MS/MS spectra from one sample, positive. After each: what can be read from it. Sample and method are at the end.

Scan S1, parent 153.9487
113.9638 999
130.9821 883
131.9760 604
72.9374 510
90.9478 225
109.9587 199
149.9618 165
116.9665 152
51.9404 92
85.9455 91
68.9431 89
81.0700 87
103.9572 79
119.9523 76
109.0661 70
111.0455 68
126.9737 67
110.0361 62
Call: Likely inorganic or metal-containing ion. Confidence 0.80. It comes off at 1.2 min.

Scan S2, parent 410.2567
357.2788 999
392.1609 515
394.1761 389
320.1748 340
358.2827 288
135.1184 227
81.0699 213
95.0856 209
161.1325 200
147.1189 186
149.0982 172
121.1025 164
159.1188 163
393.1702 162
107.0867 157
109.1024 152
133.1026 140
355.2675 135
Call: Low-mass fragments fit 161.1325 C12H17+, 95.0856 C7H11+, 81.0699 C6H9+. No formula scored well. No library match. It comes off at 4.7 min.

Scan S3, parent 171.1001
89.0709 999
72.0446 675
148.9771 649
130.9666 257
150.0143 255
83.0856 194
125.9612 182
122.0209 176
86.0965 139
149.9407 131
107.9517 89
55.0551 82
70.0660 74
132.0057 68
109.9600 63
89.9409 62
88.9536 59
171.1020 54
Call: Low-mass fragments fit 83.0856 C6H11+. No formula scored well. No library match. It comes off at 1.6 min.

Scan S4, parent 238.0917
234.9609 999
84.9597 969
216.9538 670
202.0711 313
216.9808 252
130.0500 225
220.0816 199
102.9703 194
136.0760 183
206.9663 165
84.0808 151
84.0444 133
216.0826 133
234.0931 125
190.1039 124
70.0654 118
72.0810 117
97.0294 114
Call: Precursor loses H2O to 220.0816, 2 H2O to 202.0711. Low-mass fragments fit 136.0760 C8H10NO+, 130.0500 C5H8NO3+, 97.0294 C5H5O2+, 84.0444 C4H6NO+, 72.0810 C4H10N+, 70.0654 C4H8N+. Commonly read as 136.0760 (tyrosine immonium), though other structures fit. No formula scored well. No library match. It comes off at 0.3 min.

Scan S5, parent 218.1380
194.9437 999
72.0810 952 C4H10N+ (loss of C6H10O4)
154.1227 909 C9H16NO+ (loss of CH2O2 + H2O)
172.9541 894
172.1335 729 C9H18NO2+ (loss of CH2O2)
86.0964 662 C5H12N+ (loss of C5H8O4)
190.9555 441
120.0823 326
74.0607 290 C3H8NO+ (loss of C7H12O3)
56.0502 249 C3H6N+ (loss of C7H14O4)
70.0657 203 C4H8N+ (loss of C6H12O4)
154.9424 185
190.9694 160
109.1022 145
172.9420 121
56.9655 114
172.0988 111
132.0668 98
Call: Tentative composition C10H20NO4+. The call may need more than this one scan. Confidence 0.64. It comes off at 1.4 min.

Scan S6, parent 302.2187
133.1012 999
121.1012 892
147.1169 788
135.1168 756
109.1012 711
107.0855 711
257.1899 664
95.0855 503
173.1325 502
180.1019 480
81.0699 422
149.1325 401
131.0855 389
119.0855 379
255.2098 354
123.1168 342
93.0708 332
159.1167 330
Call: Low-mass fragments fit 149.1325 C11H17+, 147.1169 C11H15+, 135.1168 C10H15+, 133.1012 C10H13+, 123.1168 C9H15+, 121.1012 C9H13+, 119.0855 C9H11+, 109.1012 C8H13+, 107.0855 C8H11+, 95.0855 C7H11+, 93.0708 C7H9+, 81.0699 C6H9+. No formula scored well. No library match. It comes off at 4.8 min.

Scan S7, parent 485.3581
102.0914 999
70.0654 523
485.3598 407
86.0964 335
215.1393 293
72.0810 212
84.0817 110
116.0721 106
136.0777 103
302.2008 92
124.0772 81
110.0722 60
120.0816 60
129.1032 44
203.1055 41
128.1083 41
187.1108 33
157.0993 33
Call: Low-mass fragments fit 120.0816 C8H10N+, 86.0964 C5H12N+, 84.0817 C5H10N+, 72.0810 C4H10N+, 70.0654 C4H8N+. Commonly read as 86.0964 (leucine or isoleucine immonium), 70.0654 (proline immonium), though other structures fit. Candidate ion formulas, none certain: C26H49N2O6+ 0.43. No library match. It comes off at 2.0 min.

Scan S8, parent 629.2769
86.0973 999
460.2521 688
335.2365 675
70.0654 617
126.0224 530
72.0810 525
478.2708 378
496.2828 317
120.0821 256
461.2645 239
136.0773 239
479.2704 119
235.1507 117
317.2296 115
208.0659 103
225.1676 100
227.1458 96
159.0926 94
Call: Low-mass fragments fit 86.0973 C5H12N+, 72.0810 C4H10N+, 70.0654 C4H8N+. Commonly read as 86.0973 (leucine or isoleucine immonium), 70.0654 (proline immonium), though other structures fit. No formula scored well. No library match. It comes off at 2.9 min.

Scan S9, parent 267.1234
249.1119 999 C14H17O4+ (loss of H2O)
207.1380 400
250.1153 245
187.0782 188
159.0801 173 C11H11O+ (loss of C3H8O4)
81.0707 157 C6H9+ (loss of C8H10O5)
107.0855 147 C8H11+ (loss of C6H8O5)
79.0551 136 C6H7+ (loss of C8H12O5)
131.0858 133 C10H11+ (loss of C4H8O5)
93.0707 126 C7H9+ (loss of C7H10O5)
143.0874 124
182.0521 114
105.0710 114
119.0868 112
95.0864 99 C7H11+ (loss of C7H8O5)
189.0935 96
133.1027 91
145.1030 91
Call: Tentative composition C14H19O5+. Confidence 0.62. It comes off at 2.6 min.

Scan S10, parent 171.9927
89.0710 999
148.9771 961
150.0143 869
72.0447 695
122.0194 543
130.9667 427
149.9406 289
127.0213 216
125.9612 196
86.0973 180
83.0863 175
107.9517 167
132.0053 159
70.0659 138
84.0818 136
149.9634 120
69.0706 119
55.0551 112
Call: No formula scored well. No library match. It comes off at 1.6 min.

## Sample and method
Organism or sample type: Mus musculus
MS platform: Q-Exactive
Preparation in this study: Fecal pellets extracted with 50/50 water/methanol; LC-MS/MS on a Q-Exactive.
Sample metadata: genotype: LDLR knockout; latitude and longitude as deposited: 32.84 N, 117.26 W; setting: On counter; medium: high-fat diet; cage: 8; treatment: room air control; material: feces; dose: 6 weeks; extract: 50/50 water/methanol; time: collection 8
Data set: Mouse Fecal Metabolites
